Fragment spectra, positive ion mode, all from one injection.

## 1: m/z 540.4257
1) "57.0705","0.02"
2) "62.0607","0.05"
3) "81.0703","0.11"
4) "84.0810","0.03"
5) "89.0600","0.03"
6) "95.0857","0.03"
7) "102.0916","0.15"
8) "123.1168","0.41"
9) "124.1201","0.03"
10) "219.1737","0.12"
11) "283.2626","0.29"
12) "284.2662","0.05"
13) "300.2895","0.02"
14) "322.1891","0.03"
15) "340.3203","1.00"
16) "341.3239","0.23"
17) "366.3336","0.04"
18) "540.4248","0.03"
Ion C31H58NO6+, likely [M+H]+ of C31H57NO6; structure open. Observed at 29.2 min.

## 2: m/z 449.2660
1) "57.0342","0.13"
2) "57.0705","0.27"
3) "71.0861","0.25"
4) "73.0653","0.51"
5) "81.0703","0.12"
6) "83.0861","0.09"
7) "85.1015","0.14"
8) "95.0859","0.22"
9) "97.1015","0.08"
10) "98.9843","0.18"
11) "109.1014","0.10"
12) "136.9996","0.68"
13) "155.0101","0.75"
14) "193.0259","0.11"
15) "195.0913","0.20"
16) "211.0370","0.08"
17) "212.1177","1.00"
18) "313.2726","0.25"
Fragments with one fitting formula: 109.1014 C8H13+, 97.1015 C7H13+, 95.0859 C7H11+, 85.1015 C6H13+, 83.0861 C6H11+, 81.0703 C6H9+, 73.0653 C4H9O+, 71.0861 C5H11+. Ranked ion formulas (unconfirmed): C27H38NaO4+ (75% of fragment height). Observed at 29.3 min.

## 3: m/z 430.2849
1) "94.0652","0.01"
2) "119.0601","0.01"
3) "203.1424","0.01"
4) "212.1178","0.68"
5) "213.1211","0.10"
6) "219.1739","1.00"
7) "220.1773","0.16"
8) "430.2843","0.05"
Ion formula probably C28H36N3O+. Observed at 29.3 min.
Assigned peaks: 212.1178 = C13H14N3+ | 219.1739 = C15H23O+ | 430.2843 = precursor
Structure candidates for C28H35N3O [M+H]+, most likely first: CC(C)(C)c1cc(CNC(=Nc2ccccc2)Nc2ccccc2)cc(C(C)(C)C)c1O (in silico): 0.13 | not listed: 0.87

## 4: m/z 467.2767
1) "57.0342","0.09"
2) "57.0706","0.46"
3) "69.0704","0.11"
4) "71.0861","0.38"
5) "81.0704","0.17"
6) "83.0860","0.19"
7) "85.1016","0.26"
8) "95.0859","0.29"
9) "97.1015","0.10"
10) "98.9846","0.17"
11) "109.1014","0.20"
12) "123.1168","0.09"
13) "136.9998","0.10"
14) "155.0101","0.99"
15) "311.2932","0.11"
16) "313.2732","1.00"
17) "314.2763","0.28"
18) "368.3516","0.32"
Ion formula probably C22H44O8P+. Observed at 29.3 min.
Assigned peaks: 57.0342 = C3H5O+ | 57.0706 = C4H9+ | 69.0704 = C5H9+ | 71.0861 = C5H11+ | 81.0704 = C6H9+ | 83.0860 = C6H11+ | 85.1016 = C6H13+ | 95.0859 = C7H11+ | 97.1015 = C7H13+ | 98.9846 = H4O4P+ | 109.1014 = C8H13+ | 123.1168 = C9H15+ | 136.9998 = C3H6O4P+ | 155.0101 = C3H8O5P+ | 313.2732 = C19H37O3+

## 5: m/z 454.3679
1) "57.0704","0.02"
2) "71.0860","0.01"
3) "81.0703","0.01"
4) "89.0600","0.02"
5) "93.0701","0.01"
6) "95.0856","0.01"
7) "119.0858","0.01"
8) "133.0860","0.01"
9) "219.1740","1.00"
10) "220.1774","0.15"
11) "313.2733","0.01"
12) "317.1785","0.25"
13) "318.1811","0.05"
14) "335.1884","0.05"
Ranked ion formulas (unconfirmed): C30H48NO2+ (54% of fragment height). Observed at 29.3 min.

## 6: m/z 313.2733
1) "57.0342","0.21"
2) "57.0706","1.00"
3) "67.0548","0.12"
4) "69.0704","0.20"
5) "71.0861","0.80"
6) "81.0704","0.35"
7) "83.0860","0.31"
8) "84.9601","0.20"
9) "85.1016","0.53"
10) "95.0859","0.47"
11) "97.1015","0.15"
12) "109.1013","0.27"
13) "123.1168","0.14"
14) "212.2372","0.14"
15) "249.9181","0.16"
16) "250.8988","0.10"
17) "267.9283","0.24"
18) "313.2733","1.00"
Probably MG 16:0, C19H38O4, as [M+H-H2O]+. Observed at 29.3 min.
Assigned peaks: 57.0342 = C3H5O+ | 57.0706 = C4H9+ | 67.0548 = C5H7+ | 69.0704 = C5H9+ | 71.0861 = C5H11+ | 81.0704 = C6H9+ | 83.0860 = C6H11+ | 85.1016 = C6H13+ | 95.0859 = C7H11+ | 97.1015 = C7H13+ | 109.1013 = C8H13+ | 123.1168 = C9H15+ | 313.2733 = precursor

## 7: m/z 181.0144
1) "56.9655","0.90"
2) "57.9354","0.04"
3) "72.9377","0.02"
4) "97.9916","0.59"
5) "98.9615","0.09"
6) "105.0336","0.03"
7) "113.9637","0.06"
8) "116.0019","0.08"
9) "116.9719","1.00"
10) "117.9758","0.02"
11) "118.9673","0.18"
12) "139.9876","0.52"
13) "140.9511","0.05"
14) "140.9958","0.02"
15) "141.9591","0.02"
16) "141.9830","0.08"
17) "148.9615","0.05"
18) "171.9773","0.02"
Likely inorganic or metal-containing ion. Observed at 29.3 min.

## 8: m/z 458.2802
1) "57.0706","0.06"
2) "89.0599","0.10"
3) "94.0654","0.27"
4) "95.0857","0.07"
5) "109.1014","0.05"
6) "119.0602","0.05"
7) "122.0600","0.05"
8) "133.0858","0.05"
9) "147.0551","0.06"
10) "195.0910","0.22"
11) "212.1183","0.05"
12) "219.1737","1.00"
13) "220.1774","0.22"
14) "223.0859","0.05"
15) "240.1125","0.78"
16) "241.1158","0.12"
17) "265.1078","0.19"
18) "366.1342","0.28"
Fragments with one fitting formula: 147.0551 C8H7N2O+, 133.0858 C6H13O3+, 119.0602 C7H7N2+, 95.0857 C7H11+, 94.0654 C6H8N+, 89.0599 C4H9O2+. Observed at 29.3 min.

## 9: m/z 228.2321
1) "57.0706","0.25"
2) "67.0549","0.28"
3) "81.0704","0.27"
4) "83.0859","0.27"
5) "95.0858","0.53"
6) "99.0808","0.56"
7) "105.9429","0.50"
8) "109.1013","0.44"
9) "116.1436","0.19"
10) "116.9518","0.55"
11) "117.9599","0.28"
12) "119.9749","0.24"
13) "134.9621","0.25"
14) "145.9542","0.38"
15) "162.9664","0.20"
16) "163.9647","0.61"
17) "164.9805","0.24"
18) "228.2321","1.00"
Ion formula probably C14H30NO+. This spectrum alone may not be enough to confirm it. Observed at 29.3 min.

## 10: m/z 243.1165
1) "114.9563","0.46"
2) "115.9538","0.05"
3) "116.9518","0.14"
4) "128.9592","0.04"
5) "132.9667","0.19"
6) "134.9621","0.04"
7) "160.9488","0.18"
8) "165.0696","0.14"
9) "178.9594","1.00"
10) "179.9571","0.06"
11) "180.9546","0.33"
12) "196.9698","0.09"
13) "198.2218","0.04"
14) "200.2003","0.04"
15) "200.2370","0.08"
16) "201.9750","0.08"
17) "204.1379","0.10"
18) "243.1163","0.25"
Composition C19H15+; not identified further. This scan alone may not settle the call. Much of the strong signal is not assigned to this ion. Observed at 29.4 min.

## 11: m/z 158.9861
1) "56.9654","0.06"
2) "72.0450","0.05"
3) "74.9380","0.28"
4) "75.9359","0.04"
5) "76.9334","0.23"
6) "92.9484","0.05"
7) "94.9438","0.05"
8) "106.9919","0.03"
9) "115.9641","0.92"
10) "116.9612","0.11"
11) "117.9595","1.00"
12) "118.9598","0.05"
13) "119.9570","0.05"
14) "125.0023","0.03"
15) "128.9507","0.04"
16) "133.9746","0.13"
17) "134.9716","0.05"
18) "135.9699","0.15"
Likely inorganic or metal-containing ion. Observed at 29.4 min.

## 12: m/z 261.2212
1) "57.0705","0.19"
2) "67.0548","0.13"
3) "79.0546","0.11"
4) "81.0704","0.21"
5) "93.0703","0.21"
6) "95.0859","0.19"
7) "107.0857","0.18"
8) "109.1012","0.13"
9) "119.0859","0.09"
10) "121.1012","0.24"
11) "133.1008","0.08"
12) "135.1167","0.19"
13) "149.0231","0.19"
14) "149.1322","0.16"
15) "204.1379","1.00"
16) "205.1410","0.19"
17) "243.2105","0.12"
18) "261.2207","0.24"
Composition C18H29O+; not identified further. Observed at 29.4 min.
Assigned peaks: 57.0705 = C4H9+ | 67.0548 = C5H7+ | 79.0546 = C6H7+ | 81.0704 = C6H9+ | 93.0703 = C7H9+ | 95.0859 = C7H11+ | 107.0857 = C8H11+ | 109.1012 = C8H13+ | 119.0859 = C9H11+ | 121.1012 = C9H13+ | 133.1008 = C10H13+ | 135.1167 = C10H15+ | 149.1322 = C11H17+ | 243.2105 = C18H27+ (H2O lost) | 261.2207 = precursor

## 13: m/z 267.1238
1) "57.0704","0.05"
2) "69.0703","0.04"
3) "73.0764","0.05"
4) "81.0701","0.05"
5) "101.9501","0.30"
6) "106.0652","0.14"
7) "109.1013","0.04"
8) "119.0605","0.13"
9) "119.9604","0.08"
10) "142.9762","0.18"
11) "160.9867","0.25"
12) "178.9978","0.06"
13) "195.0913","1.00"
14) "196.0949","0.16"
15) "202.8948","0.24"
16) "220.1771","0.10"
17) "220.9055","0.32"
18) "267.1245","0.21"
Fragments with one fitting formula: 119.0605 C7H7N2+, 106.0652 C7H8N+, 81.0701 C6H9+, 73.0764 C3H9N2+. Observed at 29.4 min.

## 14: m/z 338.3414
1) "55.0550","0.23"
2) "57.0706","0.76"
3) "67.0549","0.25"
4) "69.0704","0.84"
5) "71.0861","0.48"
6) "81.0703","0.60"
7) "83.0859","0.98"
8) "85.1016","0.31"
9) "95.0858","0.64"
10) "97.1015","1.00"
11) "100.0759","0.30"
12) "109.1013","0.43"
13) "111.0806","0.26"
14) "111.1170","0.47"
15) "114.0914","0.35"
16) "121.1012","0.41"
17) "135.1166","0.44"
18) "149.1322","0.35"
Ion C22H44NO+, likely [M+H]+ of C22H43NO; structure open. Likely class: Fatty Acyls. Observed at 29.4 min.
Assigned peaks: 55.0550 = C4H7+ | 57.0706 = C4H9+ | 67.0549 = C5H7+ | 69.0704 = C5H9+ | 71.0861 = C5H11+ | 81.0703 = C6H9+ | 83.0859 = C6H11+ | 85.1016 = C6H13+ | 95.0858 = C7H11+ | 97.1015 = C7H13+ | 100.0759 = C5H10NO+ | 109.1013 = C8H13+ | 111.0806 = C7H11O+ | 111.1170 = C8H15+ | 114.0914 = C6H12NO+ | 121.1012 = C9H13+ | 135.1166 = C10H15+ | 149.1322 = C11H17+

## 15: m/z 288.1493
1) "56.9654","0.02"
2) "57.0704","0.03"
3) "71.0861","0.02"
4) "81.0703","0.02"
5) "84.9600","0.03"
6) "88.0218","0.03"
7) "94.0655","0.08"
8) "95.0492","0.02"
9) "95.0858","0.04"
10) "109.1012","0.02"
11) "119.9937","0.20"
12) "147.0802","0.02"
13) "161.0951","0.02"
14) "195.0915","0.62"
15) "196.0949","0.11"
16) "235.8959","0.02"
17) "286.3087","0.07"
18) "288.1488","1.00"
Tentatively Triphenylguanidine, c1ccc(N=C(Nc2ccccc2)Nc2ccccc2)cc1 or a related isomer (C19H17N3, [M+H]+). Observed at 29.5 min.
Assigned peaks: 57.0704 = C4H9+ | 94.0655 = C6H8N+ | 95.0858 = C7H11+ | 195.0915 = C13H11N2+ (C6H7N lost) | 288.1488 = precursor
Structure candidates for C19H17N3 [M+H]+, most likely first: Triphenylguanidine, c1ccc(N=C(Nc2ccccc2)Nc2ccccc2)cc1: 0.12 | C.I. Basic Red 9, N=C1C=CC(=C(c2ccc(N)cc2)c2ccc(N)cc2)C=C1: 0.06 | not listed: 0.82

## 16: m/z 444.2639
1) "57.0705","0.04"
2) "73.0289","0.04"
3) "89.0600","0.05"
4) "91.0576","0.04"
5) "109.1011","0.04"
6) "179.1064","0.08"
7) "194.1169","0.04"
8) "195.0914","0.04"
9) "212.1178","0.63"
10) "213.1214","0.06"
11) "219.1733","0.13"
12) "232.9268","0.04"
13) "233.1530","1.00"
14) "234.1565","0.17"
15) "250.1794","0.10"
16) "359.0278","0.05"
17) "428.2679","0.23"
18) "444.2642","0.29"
No annotation. Observed at 29.5 min.

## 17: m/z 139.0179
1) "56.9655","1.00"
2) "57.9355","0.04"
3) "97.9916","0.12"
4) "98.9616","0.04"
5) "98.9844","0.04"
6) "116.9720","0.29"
Likely inorganic or metal-containing ion. Observed at 29.5 min.

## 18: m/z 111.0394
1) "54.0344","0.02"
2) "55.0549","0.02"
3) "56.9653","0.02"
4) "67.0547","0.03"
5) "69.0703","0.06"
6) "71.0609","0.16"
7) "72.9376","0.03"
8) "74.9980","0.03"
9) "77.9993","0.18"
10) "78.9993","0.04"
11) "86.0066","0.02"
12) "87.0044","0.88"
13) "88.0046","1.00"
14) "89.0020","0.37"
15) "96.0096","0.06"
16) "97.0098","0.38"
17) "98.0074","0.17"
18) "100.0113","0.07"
Unknown. Observed at 29.5 min.

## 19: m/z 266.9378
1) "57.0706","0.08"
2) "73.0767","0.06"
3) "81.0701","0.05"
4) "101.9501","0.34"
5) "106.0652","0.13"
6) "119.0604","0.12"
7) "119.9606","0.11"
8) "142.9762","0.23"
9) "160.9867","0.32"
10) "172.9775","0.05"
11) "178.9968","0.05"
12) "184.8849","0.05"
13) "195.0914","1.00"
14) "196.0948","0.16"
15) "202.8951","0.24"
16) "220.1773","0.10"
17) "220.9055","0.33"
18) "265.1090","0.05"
Not annotated. Observed at 29.5 min.

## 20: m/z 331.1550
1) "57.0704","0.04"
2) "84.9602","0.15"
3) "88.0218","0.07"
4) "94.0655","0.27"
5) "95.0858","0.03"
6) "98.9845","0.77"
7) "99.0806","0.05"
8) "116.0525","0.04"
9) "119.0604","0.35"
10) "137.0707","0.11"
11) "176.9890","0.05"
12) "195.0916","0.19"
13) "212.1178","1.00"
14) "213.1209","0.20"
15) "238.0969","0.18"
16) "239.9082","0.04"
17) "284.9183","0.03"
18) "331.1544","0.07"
Ion formula probably C20H19N4O+. Likely class: Benzene and substituted derivatives. Observed at 29.5 min.
Assigned peaks: 94.0655 = C6H8N+ | 99.0806 = C6H11O+ | 119.0604 = C7H7N2+ | 137.0707 = C7H9N2O+ | 195.0916 = C13H11N2+ | 212.1178 = C13H14N3+ | 238.0969 = C14H12N3O+ (C6H7N lost) | 331.1544 = precursor
Structure candidates for C20H18N4O [M+H]+, most likely first: 1-(N,N'-diphenylcarbamimidoyl)-3-phenylurea, O=C(NC(=Nc1ccccc1)Nc1ccccc1)Nc1ccccc1: 0.34 | not listed: 0.66

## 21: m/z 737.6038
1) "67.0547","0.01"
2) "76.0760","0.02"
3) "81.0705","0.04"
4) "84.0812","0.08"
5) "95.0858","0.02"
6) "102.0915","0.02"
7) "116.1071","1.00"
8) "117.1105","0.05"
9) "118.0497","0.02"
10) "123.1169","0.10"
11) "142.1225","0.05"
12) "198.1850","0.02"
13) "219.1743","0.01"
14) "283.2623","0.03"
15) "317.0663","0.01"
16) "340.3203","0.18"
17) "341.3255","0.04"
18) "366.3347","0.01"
Fragments with one fitting formula: 142.1225 C8H16NO+, 123.1169 C9H15+, 116.1071 C6H14NO+, 84.0812 C5H10N+. Observed at 29.6 min.

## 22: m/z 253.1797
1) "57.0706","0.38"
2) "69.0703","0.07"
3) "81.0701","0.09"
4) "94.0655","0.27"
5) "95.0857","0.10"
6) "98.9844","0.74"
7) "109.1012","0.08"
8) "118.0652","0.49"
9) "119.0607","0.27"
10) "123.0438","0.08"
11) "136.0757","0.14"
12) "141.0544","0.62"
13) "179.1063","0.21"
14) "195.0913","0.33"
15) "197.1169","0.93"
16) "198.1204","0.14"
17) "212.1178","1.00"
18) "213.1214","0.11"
Ion C15H25O3+, likely [M+H]+ of C15H24O3; structure open. Much of the strong signal is not assigned to this ion. Observed at 29.6 min.

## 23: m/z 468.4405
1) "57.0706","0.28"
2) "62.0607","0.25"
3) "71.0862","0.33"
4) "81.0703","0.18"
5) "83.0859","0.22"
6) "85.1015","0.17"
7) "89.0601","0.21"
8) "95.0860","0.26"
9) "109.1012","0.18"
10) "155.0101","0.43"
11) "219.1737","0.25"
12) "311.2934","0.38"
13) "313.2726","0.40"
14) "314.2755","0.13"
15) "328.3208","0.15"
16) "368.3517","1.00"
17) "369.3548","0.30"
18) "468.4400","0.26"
Ion formula probably C29H58NO3+. Observed at 29.6 min.
Assigned peaks: 57.0706 = C4H9+ | 62.0607 = C2H8NO+ | 71.0862 = C5H11+ | 81.0703 = C6H9+ | 83.0859 = C6H11+ | 85.1015 = C6H13+ | 95.0860 = C7H11+ | 109.1012 = C8H13+ | 219.1737 = C15H23O+ | 328.3208 = C20H42NO2+ | 368.3517 = C23H46NO2+ | 468.4400 = precursor

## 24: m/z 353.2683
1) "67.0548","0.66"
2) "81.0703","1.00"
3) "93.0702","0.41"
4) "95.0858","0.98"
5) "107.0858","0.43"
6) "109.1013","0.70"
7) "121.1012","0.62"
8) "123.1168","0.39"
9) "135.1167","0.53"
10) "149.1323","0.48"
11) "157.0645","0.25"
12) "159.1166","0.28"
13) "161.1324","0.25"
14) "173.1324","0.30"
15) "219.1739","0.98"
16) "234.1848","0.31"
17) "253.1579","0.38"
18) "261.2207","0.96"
Tentatively the lipid MG 18:3 (C21H36O4, [M+H]+). Observed at 29.6 min.
Assigned peaks: 67.0548 = C5H7+ | 81.0703 = C6H9+ | 93.0702 = C7H9+ | 95.0858 = C7H11+ | 107.0858 = C8H11+ | 109.1013 = C8H13+ | 121.1012 = C9H13+ | 123.1168 = C9H15+ | 135.1167 = C10H15+ | 149.1323 = C11H17+ | 157.0645 = C11H9O+ | 159.1166 = C12H15+ | 161.1324 = C12H17+ | 173.1324 = C13H17+ | 219.1739 = C15H23O+ | 261.2207 = C18H29O+ (C3H8O3 lost)

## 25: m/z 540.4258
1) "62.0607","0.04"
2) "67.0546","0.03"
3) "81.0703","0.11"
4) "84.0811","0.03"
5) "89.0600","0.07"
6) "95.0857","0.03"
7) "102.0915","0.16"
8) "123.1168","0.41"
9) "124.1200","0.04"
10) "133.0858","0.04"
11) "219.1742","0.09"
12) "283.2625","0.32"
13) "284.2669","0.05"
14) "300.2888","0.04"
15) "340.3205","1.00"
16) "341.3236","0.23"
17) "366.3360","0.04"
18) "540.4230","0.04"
Ion C31H58NO6+, likely [M+H]+ of C31H57NO6; structure open. Observed at 29.6 min.
Assigned peaks: 62.0607 = C2H8NO+ | 81.0703 = C6H9+ | 102.0915 = C5H12NO+ | 123.1168 = C9H15+ | 219.1742 = C15H23O+ | 340.3205 = C21H42NO2+ | 366.3360 = C23H44NO2+ | 540.4230 = precursor
Structure candidates for C31H57NO6 [M+H]+, most likely first: CCCCCCCCCCCCCCCC(=O)OCCN1C(C)(C)CC(OC(=O)CCC(=O)O)CC1(C)C (in silico): 0.23 | not listed: 0.77

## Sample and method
Sample origin: Nelumbo nucifera
Acquired on: Q Exactive
Study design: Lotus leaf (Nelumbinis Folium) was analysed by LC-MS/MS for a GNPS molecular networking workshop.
Material: leaf
Method: Q Exactive
Project: Workshop molecular network
